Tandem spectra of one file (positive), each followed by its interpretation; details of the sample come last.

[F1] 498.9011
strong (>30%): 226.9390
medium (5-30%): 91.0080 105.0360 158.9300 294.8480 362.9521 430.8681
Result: Likely inorganic or metal-containing ion. Observed at 8.9 min.

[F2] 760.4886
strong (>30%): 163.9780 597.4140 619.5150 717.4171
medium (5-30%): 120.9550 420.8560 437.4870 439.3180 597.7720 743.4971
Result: A weak lead: PE 36:5, C41H72NO8P, [M+Na]+. A better scan would help confirm this. Observed at 8.6 min.

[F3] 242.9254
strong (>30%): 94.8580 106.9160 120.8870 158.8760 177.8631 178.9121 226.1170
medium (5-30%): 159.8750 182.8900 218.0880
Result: Likely inorganic or metal-containing ion. Observed at 8.9 min.

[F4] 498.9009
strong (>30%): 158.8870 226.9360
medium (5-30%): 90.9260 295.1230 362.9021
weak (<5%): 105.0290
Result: Likely inorganic or metal-containing ion. A better scan would help confirm this. Observed at 8.7 min.

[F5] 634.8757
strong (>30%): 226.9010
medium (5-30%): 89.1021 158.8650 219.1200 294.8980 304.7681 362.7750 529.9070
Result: Likely inorganic or metal-containing ion. Observed at 8.9 min.

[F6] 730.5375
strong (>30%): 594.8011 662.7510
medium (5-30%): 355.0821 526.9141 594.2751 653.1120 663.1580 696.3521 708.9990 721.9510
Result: Composition C40H77NO8P+; not identified further. A better scan would help confirm this. Some main peaks are unassigned, so the spectrum may be mixed. Observed at 8.9 min.

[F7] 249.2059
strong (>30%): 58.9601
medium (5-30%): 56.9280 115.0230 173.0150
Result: Composition C13H29O4+; not identified further. A better scan would help confirm this. Some main peaks are unassigned, so the spectrum may be mixed. Observed at 8.6 min.

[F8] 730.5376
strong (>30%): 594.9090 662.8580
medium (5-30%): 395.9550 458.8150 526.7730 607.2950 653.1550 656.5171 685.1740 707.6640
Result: Tentative composition C40H77NO8P+. Some main peaks are unassigned, so the spectrum may be mixed. Observed at 9.0 min.

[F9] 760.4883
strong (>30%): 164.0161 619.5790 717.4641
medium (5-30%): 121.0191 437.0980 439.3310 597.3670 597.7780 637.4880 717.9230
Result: Tentative composition C41H72NNaO8P+. Observed at 8.5 min.

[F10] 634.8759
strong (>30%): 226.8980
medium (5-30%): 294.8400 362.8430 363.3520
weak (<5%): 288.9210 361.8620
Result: Likely inorganic or metal-containing ion. Observed at 8.6 min.

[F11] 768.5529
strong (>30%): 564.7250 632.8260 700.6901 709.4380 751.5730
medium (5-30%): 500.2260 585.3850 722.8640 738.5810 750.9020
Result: Tentative composition C43H79NO8P+. Some main peaks are unassigned, so the spectrum may be mixed. Observed at 8.8 min.

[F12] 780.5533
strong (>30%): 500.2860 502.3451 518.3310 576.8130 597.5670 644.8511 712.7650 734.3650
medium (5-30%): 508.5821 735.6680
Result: Tentative composition C44H79NO8P+. Some main peaks are unassigned, so the spectrum may be mixed. Observed at 8.5 min.

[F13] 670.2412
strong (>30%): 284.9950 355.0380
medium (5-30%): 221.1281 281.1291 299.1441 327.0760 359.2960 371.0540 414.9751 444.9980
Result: Likely siloxane background ion. A better scan would help confirm this. Observed at 9.0 min.

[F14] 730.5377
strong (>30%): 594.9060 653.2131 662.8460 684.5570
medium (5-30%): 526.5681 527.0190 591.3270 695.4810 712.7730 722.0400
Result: Tentative composition C40H77NO8P+. Some main peaks are unassigned, so the spectrum may be mixed. Observed at 8.6 min.

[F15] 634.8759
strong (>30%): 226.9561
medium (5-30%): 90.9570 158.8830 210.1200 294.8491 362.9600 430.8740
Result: Likely inorganic or metal-containing ion. Observed at 8.4 min.

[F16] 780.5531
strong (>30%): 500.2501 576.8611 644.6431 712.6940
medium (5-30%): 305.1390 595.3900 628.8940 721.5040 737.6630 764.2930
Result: Tentative composition C44H79NO8P+. Some main peaks are unassigned, so the spectrum may be mixed. Observed at 8.6 min.

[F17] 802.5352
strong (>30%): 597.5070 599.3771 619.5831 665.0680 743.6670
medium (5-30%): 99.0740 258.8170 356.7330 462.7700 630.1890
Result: Composition C44H78NNaO8P+; not identified further. A better scan would help confirm this. Observed at 8.5 min.

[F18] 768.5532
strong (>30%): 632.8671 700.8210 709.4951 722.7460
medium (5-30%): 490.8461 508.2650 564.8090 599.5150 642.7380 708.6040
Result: Tentative composition C43H79NO8P+. Some main peaks are unassigned, so the spectrum may be mixed. Observed at 8.7 min.

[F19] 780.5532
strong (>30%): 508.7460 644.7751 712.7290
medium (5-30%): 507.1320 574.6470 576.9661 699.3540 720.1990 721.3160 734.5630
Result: Tentative composition C44H79NO8P+. Some main peaks are unassigned, so the spectrum may be mixed. Observed at 8.9 min.

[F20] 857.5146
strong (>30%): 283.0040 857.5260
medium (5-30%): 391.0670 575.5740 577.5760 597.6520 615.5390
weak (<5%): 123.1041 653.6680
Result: Tentative composition C43H79NaO13P+. A better scan would help confirm this. Observed at 8.8 min.

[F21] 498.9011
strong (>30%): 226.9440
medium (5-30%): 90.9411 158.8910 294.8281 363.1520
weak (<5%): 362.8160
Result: Likely inorganic or metal-containing ion. Observed at 8.8 min.

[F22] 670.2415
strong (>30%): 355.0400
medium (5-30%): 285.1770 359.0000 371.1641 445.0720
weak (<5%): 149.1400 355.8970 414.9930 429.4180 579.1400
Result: Likely siloxane background ion. A better scan would help confirm this. Observed at 8.9 min.

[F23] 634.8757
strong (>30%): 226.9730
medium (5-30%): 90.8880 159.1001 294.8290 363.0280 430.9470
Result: Likely inorganic or metal-containing ion. Observed at 8.8 min.

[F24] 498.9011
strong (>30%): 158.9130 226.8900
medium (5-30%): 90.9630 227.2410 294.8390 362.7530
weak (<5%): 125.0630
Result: Likely inorganic or metal-containing ion. Observed at 8.9 min.

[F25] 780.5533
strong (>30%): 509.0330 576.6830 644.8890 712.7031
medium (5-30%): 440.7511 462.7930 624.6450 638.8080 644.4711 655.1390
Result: Tentative composition C44H79NO8P+. Some main peaks are unassigned, so the spectrum may be mixed. Observed at 8.9 min.

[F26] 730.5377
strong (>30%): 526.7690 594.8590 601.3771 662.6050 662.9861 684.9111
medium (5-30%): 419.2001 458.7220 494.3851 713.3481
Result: Tentative composition C40H77NO8P+. Some main peaks are unassigned, so the spectrum may be mixed. Observed at 8.9 min.

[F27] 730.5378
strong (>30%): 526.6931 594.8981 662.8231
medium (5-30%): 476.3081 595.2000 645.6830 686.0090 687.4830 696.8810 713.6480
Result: Tentative composition C40H77NO8P+. Some main peaks are unassigned, so the spectrum may be mixed. Observed at 8.7 min.

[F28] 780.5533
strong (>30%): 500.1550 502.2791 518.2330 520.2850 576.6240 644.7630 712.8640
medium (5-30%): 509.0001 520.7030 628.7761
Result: Tentative composition C44H79NO8P+. Some main peaks are unassigned, so the spectrum may be mixed. Observed at 8.4 min.

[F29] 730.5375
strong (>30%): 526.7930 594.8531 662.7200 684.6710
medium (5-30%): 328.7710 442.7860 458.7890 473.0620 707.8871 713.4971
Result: Tentative composition C40H77NO8P+. Some main peaks are unassigned, so the spectrum may be mixed. Observed at 8.8 min.

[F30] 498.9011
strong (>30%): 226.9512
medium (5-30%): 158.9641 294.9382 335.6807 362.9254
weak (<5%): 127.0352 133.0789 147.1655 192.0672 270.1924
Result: Likely inorganic or metal-containing ion. Observed at 8.8 min.

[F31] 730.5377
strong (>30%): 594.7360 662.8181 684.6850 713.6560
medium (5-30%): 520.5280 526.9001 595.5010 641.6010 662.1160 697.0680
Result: Tentative composition C40H77NO8P+. Some main peaks are unassigned, so the spectrum may be mixed. Observed at 8.8 min.

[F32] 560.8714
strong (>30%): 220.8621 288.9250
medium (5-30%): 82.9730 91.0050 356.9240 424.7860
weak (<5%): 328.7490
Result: Likely inorganic or metal-containing ion. Observed at 8.9 min.

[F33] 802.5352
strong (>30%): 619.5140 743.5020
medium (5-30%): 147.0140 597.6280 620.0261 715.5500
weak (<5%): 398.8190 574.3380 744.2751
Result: Composition C44H78NNaO8P+; not identified further. A better scan would help confirm this. Observed at 8.3 min.

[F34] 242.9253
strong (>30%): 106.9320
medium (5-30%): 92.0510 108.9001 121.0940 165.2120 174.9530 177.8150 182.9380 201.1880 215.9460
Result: Likely inorganic or metal-containing ion. Observed at 8.7 min.

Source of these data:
Organism or sample type: Komagataella phaffii
MS platform: Orbitrap ID-X
Material: yeast cells
Method: reverse phase, positive mode, MSn (MS3) on Orbitrap ID-X
Title: Komagataella phaffii lipids RP IDX
Keywords: yeast, RP, lipids
Repository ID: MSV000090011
